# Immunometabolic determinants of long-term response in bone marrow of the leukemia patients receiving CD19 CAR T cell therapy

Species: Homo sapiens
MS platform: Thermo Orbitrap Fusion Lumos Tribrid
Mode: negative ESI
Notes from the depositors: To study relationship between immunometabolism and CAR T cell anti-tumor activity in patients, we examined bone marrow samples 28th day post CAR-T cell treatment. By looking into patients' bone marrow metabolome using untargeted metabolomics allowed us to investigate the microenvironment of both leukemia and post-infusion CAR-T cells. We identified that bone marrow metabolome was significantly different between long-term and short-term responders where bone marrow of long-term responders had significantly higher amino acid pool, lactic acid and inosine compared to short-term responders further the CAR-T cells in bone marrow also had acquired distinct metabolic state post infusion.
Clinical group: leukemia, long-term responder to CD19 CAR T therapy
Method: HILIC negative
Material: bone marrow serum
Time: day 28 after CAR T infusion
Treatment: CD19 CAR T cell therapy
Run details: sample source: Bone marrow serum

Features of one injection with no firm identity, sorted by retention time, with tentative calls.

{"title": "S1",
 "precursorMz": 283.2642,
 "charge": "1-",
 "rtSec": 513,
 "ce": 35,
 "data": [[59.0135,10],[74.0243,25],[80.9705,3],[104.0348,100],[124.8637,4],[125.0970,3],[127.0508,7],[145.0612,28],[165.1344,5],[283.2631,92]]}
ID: Ion formula C18H35O2-; adduct and structure open. Much of the strong signal is not assigned to this ion.

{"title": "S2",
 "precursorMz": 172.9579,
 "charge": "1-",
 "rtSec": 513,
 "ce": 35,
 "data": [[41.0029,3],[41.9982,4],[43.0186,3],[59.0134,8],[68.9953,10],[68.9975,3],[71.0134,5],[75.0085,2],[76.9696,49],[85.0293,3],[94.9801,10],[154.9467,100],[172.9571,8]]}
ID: Reads as inorganic or metal-containing ion. Confidence 0.80.

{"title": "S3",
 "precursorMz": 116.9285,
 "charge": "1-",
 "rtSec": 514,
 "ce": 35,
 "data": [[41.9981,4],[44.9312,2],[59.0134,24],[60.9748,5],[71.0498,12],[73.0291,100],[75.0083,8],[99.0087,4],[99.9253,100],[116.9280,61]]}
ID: Unassigned. The spectrum may be mixed.

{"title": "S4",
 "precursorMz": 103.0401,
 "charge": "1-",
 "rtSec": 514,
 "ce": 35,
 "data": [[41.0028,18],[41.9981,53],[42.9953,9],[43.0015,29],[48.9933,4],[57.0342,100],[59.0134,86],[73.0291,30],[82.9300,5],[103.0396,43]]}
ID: Precursor loses CH2O to 73.0291, CH2O2 to 57.0342. Low-mass fragments fit 73.0291 C3H5O2-, 59.0134 C2H3O2-, 57.0342 C3H5O-, 41.0028 C2HO-.

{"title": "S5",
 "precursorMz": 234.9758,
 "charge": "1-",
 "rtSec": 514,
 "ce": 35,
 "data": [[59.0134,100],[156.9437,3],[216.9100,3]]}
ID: Ranked ion formulas (unconfirmed): C6H4ClN2O6- (score 0.20, explains 58%). Low-mass fragments fit 59.0134 C2H3O2-.

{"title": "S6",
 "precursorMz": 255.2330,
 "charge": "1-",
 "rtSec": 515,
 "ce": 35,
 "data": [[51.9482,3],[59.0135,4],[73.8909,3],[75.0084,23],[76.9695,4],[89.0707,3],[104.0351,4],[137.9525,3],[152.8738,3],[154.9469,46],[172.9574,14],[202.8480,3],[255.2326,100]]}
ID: Ion C16H31O2-, likely [M-H]- of C16H32O2; structure open.

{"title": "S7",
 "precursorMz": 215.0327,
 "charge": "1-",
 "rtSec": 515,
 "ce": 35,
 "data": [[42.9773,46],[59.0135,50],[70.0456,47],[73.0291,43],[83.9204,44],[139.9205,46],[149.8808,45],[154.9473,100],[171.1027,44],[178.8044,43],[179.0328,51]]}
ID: Ion formula C6H12ClO6-; adduct and structure open. This ion alone may not settle the call. Much of the strong signal is not assigned to this ion.

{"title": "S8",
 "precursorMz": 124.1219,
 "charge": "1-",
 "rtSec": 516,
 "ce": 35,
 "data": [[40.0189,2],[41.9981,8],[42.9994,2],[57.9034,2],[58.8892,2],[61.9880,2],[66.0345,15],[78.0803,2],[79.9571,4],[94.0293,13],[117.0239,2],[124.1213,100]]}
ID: Precursor loses C2H6O to 78.0803.

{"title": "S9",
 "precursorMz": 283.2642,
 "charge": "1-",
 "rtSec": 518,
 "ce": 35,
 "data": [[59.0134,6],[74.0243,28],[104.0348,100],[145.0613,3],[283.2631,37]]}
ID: Ion formula C18H35O2-; adduct and structure open. Much of the strong signal is not assigned to this ion.

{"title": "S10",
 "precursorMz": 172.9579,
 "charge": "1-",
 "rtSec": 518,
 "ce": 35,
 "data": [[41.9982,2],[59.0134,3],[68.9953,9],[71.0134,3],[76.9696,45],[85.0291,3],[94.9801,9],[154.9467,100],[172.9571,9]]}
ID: Reads as inorganic or metal-containing ion. Confidence 0.80.

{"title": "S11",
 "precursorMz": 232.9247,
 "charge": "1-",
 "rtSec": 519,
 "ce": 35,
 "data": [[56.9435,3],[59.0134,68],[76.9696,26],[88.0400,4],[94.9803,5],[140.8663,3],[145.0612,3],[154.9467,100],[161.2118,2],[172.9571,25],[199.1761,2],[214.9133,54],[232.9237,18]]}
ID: Reads as inorganic or metal-containing ion. Confidence 0.80.

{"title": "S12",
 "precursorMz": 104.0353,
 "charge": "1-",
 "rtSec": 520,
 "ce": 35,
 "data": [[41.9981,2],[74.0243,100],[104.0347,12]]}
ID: Tentatively SERINE, NC(CO)C(=O)O (C3H7NO3, [M-H]-). Class: Carboxylic acids and derivatives. Confidence 0.52.
Ranked candidates for C3H7NO3 [M-H]-: SERINE, NC(CO)C(=O)O 0.52 | something else 0.48

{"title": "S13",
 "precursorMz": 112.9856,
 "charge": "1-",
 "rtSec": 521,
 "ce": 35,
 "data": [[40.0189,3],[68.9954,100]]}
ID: Tentatively Trifluoroacetic acid, O=C(O)C(F)(F)F or a related isomer (C2HF3O2, [M-H]-). Class: Carboxylic acids and derivatives. Confidence 0.52.
Ranked candidates for C2HF3O2 [M-H]-: Trifluoroacetic acid, O=C(O)C(F)(F)F 0.49 | something else 0.51

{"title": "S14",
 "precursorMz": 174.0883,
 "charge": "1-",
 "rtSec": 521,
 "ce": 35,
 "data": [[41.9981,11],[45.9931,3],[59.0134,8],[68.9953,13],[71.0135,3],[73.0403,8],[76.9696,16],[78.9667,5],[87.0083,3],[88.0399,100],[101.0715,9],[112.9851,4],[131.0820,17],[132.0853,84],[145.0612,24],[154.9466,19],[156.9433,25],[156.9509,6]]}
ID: Ion C6H12N3O3-, likely [M-H]- of C6H13N3O3; structure open. Much of the strong signal is not assigned to this ion.

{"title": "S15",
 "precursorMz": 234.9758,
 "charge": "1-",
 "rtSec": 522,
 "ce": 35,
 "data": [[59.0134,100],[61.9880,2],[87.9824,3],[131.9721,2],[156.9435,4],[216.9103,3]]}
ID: Ranked ion formulas (unconfirmed): C6H4ClN2O6- (score 0.22, explains 60%). Low-mass fragments fit 59.0134 C2H3O2-.

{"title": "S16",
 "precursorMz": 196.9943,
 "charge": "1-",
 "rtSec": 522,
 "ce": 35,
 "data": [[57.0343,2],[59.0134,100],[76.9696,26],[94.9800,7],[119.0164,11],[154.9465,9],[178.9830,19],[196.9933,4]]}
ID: Ranked ion formulas (unconfirmed): C5H9O4S2- (score 0.71, explains 71%). Top candidate: [M-H]- of C5H10O4S2. Precursor loses H2O to 178.9830.

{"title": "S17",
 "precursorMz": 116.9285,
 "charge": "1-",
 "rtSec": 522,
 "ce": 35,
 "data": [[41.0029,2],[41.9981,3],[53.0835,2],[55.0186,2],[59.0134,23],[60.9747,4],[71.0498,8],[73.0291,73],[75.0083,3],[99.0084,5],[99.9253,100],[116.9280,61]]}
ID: No confident match or formula. The spectrum may be mixed.

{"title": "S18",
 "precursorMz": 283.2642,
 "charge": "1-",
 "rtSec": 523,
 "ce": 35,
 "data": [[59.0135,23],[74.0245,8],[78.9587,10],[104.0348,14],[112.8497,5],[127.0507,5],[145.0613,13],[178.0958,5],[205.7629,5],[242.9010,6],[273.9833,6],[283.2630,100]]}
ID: Ion C18H35O2-, likely [M-H]- of C18H36O2; structure open.

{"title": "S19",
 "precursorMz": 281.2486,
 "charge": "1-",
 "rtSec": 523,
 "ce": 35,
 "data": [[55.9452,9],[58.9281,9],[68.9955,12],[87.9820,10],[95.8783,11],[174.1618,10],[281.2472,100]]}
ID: Tentative composition C18H33O2-.

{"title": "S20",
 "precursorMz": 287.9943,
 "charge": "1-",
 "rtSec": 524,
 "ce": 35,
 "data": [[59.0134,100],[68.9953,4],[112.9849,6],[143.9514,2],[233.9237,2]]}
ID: Ranked ion formulas (unconfirmed): C8H8N3O5P2- (score 0.30, explains 58%). Low-mass fragments fit 59.0134 C2H3O2-.

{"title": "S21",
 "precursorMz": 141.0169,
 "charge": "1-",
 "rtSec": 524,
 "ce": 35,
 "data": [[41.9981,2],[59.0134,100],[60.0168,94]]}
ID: Tentative composition C4H6NaO4-. This ion alone may not settle the call. Confidence 0.87.

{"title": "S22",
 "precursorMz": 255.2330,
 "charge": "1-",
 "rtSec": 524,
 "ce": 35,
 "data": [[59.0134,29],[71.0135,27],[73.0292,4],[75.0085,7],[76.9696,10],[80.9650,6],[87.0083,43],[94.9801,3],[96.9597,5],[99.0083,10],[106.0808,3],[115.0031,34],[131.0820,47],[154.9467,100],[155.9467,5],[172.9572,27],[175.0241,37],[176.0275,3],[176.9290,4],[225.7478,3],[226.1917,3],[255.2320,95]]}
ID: Ion formula C16H31O2-; adduct and structure open. A better scan would help confirm this. Much of the strong signal is not assigned to this ion.
